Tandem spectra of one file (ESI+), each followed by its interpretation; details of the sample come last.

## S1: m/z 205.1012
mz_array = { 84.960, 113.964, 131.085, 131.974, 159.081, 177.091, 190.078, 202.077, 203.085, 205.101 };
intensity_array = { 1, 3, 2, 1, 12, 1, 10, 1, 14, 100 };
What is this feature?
Tentative composition C16H13+. RT = 9.8 min

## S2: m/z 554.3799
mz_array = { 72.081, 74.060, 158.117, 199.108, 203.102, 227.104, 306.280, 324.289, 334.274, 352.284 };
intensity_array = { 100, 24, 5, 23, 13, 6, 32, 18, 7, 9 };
assignment = ["C4H10N+", "C3H8NO+", "C8H16NO2+", "C9H15N2O3+", "C8H15N2O4+", "C10H15N2O4+", "C20H36NO+", "C20H38NO2+", "C21H36NO2+", "C21H38NO3+"]
What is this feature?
Tentative composition C29H52N3O7+. RT = 11.7 min

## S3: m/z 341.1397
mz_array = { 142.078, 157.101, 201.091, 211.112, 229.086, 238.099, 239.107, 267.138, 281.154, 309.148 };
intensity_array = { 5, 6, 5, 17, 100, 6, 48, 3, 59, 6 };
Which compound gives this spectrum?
Low-mass fragments fit 157.101 C12H13+. Tentative formulas, best first: C20H21O5+ (score 0.42, explains 94%). RT = 9.6 min

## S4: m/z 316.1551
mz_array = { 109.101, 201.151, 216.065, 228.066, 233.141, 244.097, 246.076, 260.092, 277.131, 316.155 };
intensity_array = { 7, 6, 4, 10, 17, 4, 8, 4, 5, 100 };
assignment = ["C8H13+", "C14H19N+•", "C12H10NO3+", "C13H10NO3+ loss of C5H12O", "C14H19NO2+•", "C14H14NO3+ loss of C4H8O", "C13H12NO4+ loss of C5H10", "C14H14NO4+ loss of C4H8", "C15H19NO4+•", "C18H22NO4+ precursor"]
What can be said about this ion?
Tentative composition C18H22NO4+. RT = 10.1 min

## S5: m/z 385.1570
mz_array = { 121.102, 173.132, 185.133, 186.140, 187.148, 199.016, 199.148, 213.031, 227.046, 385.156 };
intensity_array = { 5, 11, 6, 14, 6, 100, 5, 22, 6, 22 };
assignment = ["C9H13+", "C13H17+", "C14H17+", "C14H18+•", "C14H19+", "C9H8ClO3+ from *Cc1c(O)c(Cl)c(C)c(C=O)c1O", "C15H19+", "C10H10ClO3+", "C11H12ClO3+", "C23H26ClO3+ precursor"]
Best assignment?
[M+H-H2O]+ of C23H27ClO4, probably CC(C=CC1(C)C(C)=CCC(=O)C1C)=CCc1c(O)c(Cl)c(C)c(C=O)c1O. RT = 13.8 min.
Possible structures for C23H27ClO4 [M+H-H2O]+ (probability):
0.82 CC(C=CC1(C)C(C)=CCC(=O)C1C)=CCc1c(O)c(Cl)c(C)c(C=O)c1O
0.18 not listed

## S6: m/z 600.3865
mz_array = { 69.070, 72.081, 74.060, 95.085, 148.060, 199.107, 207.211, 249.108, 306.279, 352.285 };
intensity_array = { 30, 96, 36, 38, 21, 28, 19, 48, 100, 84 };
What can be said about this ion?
Low-mass fragments fit 95.085 C7H11+, 74.060 C3H8NO+, 72.081 C4H10N+, 69.070 C5H9+. Tentative formulas, best first: C30H54N3O9+ (score 0.35, explains 97%). RT = 11.3 min

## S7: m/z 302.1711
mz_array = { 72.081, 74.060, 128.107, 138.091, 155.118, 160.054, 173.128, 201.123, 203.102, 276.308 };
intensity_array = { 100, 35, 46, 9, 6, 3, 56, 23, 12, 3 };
assignment = ["C4H10N+", "C3H8NO+", "C7H14NO+", "C8H12NO+", "C8H15N2O+", "", "C8H17N2O2+", "C9H17N2O3+", "C8H15N2O4+ loss of C5H9NO", ""]
Identity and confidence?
C13H24N3O5+; most likely C13H23N3O5 as [M+H]+. No structure assigned. RT = 11.7 min.
Possible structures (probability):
0.09 CC=C(NC(=O)C(NC(=O)C(N)C(C)C)C(C)O)C(=O)O as [M+H]+ (in silico)
0.07 CC=C(NC(=O)C(NC(=O)C(N)C(C)O)C(C)C)C(=O)O as [M+H]+ (in silico)
0.05 Thr-Val-Thr, CC(C)C(NC(=O)C(N)C(C)O)C(=O)NC(C(=O)O)C(C)O as [M+H-H2O]+
0.05 Val-Thr-Thr, CC(C)C(N)C(=O)NC(C(=O)NC(C(=O)O)C(C)O)C(C)O as [M+H-H2O]+
0.74 not listed

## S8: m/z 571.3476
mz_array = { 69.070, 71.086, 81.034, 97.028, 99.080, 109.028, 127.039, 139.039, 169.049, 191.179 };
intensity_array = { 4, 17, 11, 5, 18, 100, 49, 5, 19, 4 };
assignment = ["C5H9+", "C5H11+", "C5H5O+", "C5H5O2+", "C6H11O+", "C6H5O2+", "C6H7O3+", "C7H7O3+", "C8H9O4+", ""]
Which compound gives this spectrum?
Tentative composition C30H51O10+. RT = 12.0 min

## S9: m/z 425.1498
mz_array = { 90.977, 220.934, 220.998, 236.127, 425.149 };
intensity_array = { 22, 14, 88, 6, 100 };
assignment = ["", "", "C9H7ClNaO3+", "", "C23H27ClNaO4+ precursor"]
Best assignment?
[M+Na]+ of C23H27ClO4; a weak lead is Ilicicolin E, CC(C=CC1(C)C(C)C=CC(=O)C1C)=CCc1c(O)c(Cl)c(C)c(C=O)c1O or something close to it. RT = 13.8 min.
Possible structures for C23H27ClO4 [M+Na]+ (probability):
0.35 Ilicicolin E, CC(C=CC1(C)C(C)C=CC(=O)C1C)=CCc1c(O)c(Cl)c(C)c(C=O)c1O
0.65 not listed

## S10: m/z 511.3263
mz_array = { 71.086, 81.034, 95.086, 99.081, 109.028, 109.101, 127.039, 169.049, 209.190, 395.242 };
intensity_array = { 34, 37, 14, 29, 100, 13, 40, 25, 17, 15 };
assignment = ["C5H11+", "C5H5O+", "C7H11+", "C6H11O+", "C6H5O2+", "C8H13+", "C6H7O3+", "C8H9O4+", "C14H25O+", "C22H35O6+"]
Annotation?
Tentative composition C28H47O8+. RT = 12.0 min

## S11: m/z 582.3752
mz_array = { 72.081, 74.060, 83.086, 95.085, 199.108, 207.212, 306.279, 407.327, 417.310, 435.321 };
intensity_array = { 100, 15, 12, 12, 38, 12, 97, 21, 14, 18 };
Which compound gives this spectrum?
Tentative formulas, best first: C30H52N3O8+ (score 0.61, explains 90%). The first would be C30H51N3O8 as [M+H]+. If C30H52N3O8+: peaks explained: 435.321 C25H43N2O4+, 417.310 C25H41N2O3+, 407.327 C24H43N2O3+, 306.279 C20H36NO+, 207.212 C15H27+, 199.108 C9H15N2O3+, 95.085 C7H11+, 83.086 C6H11+, 74.060 C3H8NO+, 72.081 C4H10N+. RT = 11.1 min

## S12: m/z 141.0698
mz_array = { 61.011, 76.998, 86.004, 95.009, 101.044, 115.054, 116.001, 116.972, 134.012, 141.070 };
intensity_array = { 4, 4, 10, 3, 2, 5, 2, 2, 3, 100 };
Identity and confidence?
Low-mass fragments fit 115.054 C9H7+. RT = 9.4 min

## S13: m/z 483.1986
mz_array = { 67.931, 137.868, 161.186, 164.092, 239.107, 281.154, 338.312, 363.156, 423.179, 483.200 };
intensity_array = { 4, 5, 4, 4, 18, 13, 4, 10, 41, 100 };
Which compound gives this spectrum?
Tentative formulas, best first: C25H32NaO8+ (score 0.34, explains 63%). RT = 9.4 min

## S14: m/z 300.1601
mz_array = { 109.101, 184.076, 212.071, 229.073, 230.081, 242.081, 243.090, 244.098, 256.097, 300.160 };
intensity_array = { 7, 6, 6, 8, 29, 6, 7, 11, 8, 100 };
assignment = ["C8H13+", "C12H10NO+", "C13H10NO2+ loss of C5H12O", "C13H11NO3+•", "C13H12NO3+ loss of C5H10", "C14H12NO3+ loss of C4H10", "C14H13NO3+•", "C14H14NO3+ loss of C4H8", "C15H14NO3+ loss of C3H8", "C18H22NO3+ precursor"]
Which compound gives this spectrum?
Tentative composition C18H22NO3+. RT = 10.9 min

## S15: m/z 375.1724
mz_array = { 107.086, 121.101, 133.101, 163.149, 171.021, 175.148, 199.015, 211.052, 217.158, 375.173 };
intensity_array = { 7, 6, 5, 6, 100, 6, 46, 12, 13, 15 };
assignment = ["C8H11+", "C9H13+", "C10H13+", "C12H19+", "C8H8ClO2+", "C13H19+", "C9H8ClO3+", "C11H12ClO2+", "C15H21O+", "C22H28ClO3+ precursor"]
What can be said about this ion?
Tentative composition C22H28ClO3+. RT = 13.9 min

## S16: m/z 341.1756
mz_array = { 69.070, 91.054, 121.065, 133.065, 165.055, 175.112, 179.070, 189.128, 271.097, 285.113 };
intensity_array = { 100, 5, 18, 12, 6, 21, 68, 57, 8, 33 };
assignment = ["C5H9+ from *CC=C(C)C", "C7H7+ benzyl/tropylium", "C8H9O+", "C9H9O+", "C9H9O3+ from *Cc1cc(OC)c2c(c1)OCO2", "C12H15O+ from *Cc1ccc(OCC=C(C)C)cc1", "C10H11O3+ from *CCc1cc(OC)c2c(c1)OCO2", "C13H17O+ from *CCc1ccc(OCC=C(C)C)cc1", "C16H15O4+ from *Oc1ccc(CCc2cc(OC)c3c(c2)OCO3)cc1", "C17H17O4+ from *COc1ccc(CCc2cc(OC)c3c(c2)OCO3)cc1"]
Annotation?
[M+H]+ of C21H24O4, probably COc1cc(CCc2ccc(OCC=C(C)C)cc2)cc2c1OCO2. RT = 15.0 min.
Possible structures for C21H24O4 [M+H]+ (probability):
0.74 COc1cc(CCc2ccc(OCC=C(C)C)cc2)cc2c1OCO2
0.26 not listed

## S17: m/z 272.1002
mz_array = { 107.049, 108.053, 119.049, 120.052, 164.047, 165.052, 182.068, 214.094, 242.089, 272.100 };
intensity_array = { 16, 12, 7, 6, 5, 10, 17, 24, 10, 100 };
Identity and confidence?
Ion formula C16H15O4+; adduct and structure open. What was isolated is the M+1 isotope of that ion. RT = 15.1 min

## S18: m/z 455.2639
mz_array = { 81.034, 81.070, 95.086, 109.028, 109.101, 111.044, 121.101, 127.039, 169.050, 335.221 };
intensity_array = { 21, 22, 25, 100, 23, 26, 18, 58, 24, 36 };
assignment = ["C5H5O+", "C6H9+", "C7H11+", "C6H5O2+", "C8H13+", "C6H7O2+", "C9H13+", "C6H7O3+", "C8H9O4+", "C20H31O4+"]
Identity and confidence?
Tentative composition C24H39O8+. RT = 12.0 min

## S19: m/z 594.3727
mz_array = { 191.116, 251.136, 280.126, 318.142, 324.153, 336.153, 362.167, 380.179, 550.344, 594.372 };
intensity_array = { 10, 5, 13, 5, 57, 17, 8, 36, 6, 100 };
assignment = ["C9H16N2NaO+", "C11H20N2NaO3+", "C11H19N3NaO4+", "C14H21N3NaO4+", "C13H23N3NaO5+", "C14H23N3NaO5+", "", "C16H27N3NaO6+", "C27H49N3NaO7+ loss of C2H4O", "C29H53N3NaO8+ precursor"]
Annotation?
Tentative composition C29H53N3NaO8+. RT = 11.7 min

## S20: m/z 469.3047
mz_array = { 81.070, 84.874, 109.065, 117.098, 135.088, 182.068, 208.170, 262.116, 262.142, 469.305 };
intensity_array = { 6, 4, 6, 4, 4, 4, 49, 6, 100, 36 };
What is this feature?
Low-mass fragments fit 81.070 C6H9+. Tentative formulas, best first: C21H46N2O7P+ (score 0.08, explains 83%). RT = 13.7 min

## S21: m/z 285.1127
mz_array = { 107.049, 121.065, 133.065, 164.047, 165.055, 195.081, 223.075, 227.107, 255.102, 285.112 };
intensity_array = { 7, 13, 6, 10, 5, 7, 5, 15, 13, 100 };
assignment = ["C7H7O+", "C8H9O+", "C9H9O+", "C9H8O3+•", "C9H9O3+", "C14H11O+ loss of C3H6O3", "C15H11O2+ loss of C2H6O2", "C15H15O2+ loss of C2H2O2", "C16H15O3+ loss of CH2O", "C17H17O4+ precursor"]
Which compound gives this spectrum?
Tentative composition C17H17O4+. RT = 15.1 min

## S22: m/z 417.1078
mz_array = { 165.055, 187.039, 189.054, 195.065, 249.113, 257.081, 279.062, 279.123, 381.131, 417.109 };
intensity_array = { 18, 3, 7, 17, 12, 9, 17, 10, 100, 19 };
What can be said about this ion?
Losses from the precursor: HCl to 381.131. RT = 9.3 min

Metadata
Mass spectrometer: Q Exactive
Study design: A library of natural product samples arranged in multi-well plates was profiled by LC-MS/MS in positive mode on a Q Exactive for GNPS spectral library building. No treatment comparison is designed.
Preparation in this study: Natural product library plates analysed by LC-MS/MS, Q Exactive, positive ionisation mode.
Sample: method: Q Exactive, positive mode; material: natural product library plate
Data set: NIH NPAC ACONN Natural Products - Q-Exactive - Positive
